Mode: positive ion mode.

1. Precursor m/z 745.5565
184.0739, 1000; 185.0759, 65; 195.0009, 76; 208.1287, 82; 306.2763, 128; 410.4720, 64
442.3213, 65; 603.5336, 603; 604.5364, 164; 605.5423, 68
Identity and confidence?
Ion formula probably C41H79NO8P+. What was isolated is the M+1 isotope of that ion. Estimated probability 0.57. Retention time: 568 s.

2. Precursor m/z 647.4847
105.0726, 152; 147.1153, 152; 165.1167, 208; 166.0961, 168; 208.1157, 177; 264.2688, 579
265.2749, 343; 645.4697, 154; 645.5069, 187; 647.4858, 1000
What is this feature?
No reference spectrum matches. No confident formula. Retention time: 578 s.

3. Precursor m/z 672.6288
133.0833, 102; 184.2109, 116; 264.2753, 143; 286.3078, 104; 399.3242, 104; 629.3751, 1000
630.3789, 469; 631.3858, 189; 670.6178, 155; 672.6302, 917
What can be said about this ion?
Ion formula probably C42H83NNaO3+. This ion alone may not settle the call. Some main peaks are unassigned, so the spectrum may be mixed. Retention time: 618 s.

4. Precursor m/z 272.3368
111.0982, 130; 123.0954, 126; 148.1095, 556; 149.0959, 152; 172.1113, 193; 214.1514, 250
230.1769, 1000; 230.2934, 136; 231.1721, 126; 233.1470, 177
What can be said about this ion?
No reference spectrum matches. No confident formula. Retention time: 621 s.

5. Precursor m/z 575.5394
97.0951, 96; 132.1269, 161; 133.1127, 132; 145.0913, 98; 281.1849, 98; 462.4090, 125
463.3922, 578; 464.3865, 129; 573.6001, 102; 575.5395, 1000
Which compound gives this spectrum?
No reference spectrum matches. No confident formula. Retention time: 624 s.

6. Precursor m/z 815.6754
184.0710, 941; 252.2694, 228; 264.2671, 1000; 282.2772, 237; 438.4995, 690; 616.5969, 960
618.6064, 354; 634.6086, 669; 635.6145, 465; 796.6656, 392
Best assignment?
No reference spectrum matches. No confident formula. Precursor loses C6H12O6 to 635.6145. Retention time: 650 s.

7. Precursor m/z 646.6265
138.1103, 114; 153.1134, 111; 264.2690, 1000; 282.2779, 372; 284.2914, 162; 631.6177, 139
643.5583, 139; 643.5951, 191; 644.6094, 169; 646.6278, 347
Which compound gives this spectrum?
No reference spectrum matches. No confident formula. Retention time: 669 s.

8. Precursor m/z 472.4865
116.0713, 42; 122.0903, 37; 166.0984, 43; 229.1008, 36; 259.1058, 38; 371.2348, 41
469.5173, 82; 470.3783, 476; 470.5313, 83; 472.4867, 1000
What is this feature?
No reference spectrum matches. No confident formula. Low-mass fragments fit 116.0713 C5H10NO2+. Retention time: 674 s.

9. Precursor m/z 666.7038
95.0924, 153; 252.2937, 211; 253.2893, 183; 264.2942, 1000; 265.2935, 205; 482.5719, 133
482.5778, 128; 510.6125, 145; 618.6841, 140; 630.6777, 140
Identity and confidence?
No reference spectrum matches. No confident formula. Retention time: 686 s.

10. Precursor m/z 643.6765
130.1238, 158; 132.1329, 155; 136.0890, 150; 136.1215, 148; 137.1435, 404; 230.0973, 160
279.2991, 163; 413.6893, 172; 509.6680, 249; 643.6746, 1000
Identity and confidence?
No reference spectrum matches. No confident formula. Retention time: 741 s.

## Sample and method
Source given for the study: Pseudomonas aeruginosa group
Acquired on: maXis
Study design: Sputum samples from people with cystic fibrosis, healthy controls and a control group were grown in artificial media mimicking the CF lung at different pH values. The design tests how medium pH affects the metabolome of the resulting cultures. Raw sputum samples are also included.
Setting: pH 7.5
Material: sputum culture in artificial CF medium
Data set: WinCF pH Experiments
MassIVE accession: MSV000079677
